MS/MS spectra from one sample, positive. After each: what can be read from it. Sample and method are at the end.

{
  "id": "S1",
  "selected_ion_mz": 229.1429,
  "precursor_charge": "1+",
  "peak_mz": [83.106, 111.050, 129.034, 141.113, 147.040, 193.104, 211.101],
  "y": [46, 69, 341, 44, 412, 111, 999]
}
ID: Best ion formula, uncertain: C12H21O4+. This scan alone may not settle the call. Some main peaks are unassigned, so the spectrum may be mixed. Eluted at 420 s.

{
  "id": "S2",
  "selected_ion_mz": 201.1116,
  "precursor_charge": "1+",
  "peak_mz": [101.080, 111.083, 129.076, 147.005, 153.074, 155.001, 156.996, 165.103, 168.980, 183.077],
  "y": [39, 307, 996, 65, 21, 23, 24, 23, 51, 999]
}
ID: Best ion formula, uncertain: C10H17O4+. This scan alone may not settle the call. Some main peaks are unassigned, so the spectrum may be mixed. Eluted at 421 s.

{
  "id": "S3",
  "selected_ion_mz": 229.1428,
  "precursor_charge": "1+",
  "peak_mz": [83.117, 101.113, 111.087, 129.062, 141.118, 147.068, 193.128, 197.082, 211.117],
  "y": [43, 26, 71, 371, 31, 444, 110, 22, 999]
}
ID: Best ion formula, uncertain: C12H21O4+. This scan alone may not settle the call. Some main peaks are unassigned, so the spectrum may be mixed. Eluted at 421 s.

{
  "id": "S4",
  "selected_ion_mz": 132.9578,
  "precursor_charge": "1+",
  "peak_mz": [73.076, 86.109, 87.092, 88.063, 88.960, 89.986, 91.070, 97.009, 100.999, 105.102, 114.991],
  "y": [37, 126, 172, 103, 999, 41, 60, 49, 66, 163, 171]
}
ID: Likely inorganic or metal-containing ion. This scan alone may not settle the call. Confidence 0.64. Eluted at 422 s.

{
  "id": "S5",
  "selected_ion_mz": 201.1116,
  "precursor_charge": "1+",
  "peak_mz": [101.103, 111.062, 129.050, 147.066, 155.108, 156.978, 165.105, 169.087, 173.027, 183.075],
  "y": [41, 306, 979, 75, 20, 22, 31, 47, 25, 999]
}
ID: Best ion formula, uncertain: C10H17O4+. This scan alone may not settle the call. Some main peaks are unassigned, so the spectrum may be mixed. Eluted at 422 s.

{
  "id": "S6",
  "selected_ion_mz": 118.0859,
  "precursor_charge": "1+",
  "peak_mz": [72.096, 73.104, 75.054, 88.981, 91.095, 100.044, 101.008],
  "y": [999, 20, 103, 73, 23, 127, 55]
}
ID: The ion is C5H12NO2+. Some main peaks are unassigned, so the spectrum may be mixed. Eluted at 422 s.

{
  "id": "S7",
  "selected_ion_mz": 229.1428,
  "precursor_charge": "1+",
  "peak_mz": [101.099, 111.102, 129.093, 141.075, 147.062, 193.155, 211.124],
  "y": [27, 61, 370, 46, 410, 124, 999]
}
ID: The ion is C12H21O4+. This scan alone may not settle the call. Some main peaks are unassigned, so the spectrum may be mixed. Eluted at 423 s.

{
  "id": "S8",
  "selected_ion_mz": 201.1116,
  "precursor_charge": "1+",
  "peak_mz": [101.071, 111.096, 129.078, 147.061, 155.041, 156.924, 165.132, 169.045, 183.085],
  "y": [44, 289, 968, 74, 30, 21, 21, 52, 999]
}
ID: Best ion formula, uncertain: C10H17O4+. This scan alone may not settle the call. Some main peaks are unassigned, so the spectrum may be mixed. Eluted at 423 s.

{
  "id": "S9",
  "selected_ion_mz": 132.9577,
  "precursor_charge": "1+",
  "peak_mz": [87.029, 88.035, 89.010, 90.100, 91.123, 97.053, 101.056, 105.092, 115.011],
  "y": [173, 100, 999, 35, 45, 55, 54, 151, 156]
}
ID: Likely inorganic or metal-containing ion. This scan alone may not settle the call. Confidence 0.57. Eluted at 424 s.

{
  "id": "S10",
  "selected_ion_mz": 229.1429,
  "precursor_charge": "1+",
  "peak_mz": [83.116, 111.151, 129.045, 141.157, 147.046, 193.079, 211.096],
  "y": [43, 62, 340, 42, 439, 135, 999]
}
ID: Best ion formula, uncertain: C12H21O4+. This scan alone may not settle the call. Some main peaks are unassigned, so the spectrum may be mixed. Eluted at 425 s.

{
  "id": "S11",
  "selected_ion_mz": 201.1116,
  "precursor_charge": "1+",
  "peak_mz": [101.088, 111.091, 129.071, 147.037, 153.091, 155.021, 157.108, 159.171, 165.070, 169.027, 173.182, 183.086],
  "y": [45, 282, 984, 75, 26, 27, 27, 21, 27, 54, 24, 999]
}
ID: Best ion formula, uncertain: C10H17O4+. This scan alone may not settle the call. Some main peaks are unassigned, so the spectrum may be mixed. Eluted at 425 s.

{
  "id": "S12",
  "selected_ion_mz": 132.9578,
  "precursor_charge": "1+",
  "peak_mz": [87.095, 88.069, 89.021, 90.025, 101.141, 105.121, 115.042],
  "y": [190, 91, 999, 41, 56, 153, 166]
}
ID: Likely inorganic or metal-containing ion. This scan alone may not settle the call. Confidence 0.71. Eluted at 425 s.

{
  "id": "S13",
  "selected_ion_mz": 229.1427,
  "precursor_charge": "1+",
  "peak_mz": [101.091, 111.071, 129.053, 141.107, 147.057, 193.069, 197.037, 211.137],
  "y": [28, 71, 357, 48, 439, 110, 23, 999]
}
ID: Best ion formula, uncertain: C12H21O4+. This scan alone may not settle the call. Some main peaks are unassigned, so the spectrum may be mixed. Eluted at 426 s.

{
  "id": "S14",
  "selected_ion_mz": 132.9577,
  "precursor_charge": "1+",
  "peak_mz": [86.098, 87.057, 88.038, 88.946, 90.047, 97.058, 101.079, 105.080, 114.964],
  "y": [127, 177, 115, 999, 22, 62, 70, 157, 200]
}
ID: Likely inorganic or metal-containing ion. This scan alone may not settle the call. Confidence 0.64. Eluted at 426 s.

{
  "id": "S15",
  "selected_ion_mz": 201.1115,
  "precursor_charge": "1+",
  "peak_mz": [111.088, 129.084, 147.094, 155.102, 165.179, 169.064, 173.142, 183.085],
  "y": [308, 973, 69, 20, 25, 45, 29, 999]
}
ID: Best ion formula, uncertain: C10H17O4+. This scan alone may not settle the call. Some main peaks are unassigned, so the spectrum may be mixed. Eluted at 427 s.

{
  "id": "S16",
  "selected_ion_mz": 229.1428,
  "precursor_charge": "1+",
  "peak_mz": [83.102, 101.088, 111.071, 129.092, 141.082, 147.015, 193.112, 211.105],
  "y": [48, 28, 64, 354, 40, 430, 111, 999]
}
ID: Best ion formula, uncertain: C12H21O4+. This scan alone may not settle the call. Some main peaks are unassigned, so the spectrum may be mixed. Eluted at 427 s.

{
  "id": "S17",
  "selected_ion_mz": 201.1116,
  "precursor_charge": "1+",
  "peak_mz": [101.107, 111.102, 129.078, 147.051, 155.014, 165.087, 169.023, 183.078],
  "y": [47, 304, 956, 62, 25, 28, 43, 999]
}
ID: Best ion formula, uncertain: C10H17O4+. This scan alone may not settle the call. Some main peaks are unassigned, so the spectrum may be mixed. Eluted at 428 s.

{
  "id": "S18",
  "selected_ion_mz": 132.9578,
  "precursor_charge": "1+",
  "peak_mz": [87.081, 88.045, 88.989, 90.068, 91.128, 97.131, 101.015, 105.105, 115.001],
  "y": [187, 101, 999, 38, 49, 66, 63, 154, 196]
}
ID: Likely inorganic or metal-containing ion. This scan alone may not settle the call. Confidence 0.68. Eluted at 428 s.

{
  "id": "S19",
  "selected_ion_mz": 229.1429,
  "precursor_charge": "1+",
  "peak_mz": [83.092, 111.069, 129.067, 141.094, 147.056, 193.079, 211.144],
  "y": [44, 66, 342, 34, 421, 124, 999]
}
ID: Best ion formula, uncertain: C12H21O4+. This scan alone may not settle the call. Some main peaks are unassigned, so the spectrum may be mixed. Eluted at 428 s.

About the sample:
Sample origin: Homo sapiens
MS platform: LTQ Orbitrap Velos (Thermo Scientific)
Study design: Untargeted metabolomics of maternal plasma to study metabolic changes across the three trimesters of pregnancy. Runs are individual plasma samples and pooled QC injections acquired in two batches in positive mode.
Material: maternal plasma
Title: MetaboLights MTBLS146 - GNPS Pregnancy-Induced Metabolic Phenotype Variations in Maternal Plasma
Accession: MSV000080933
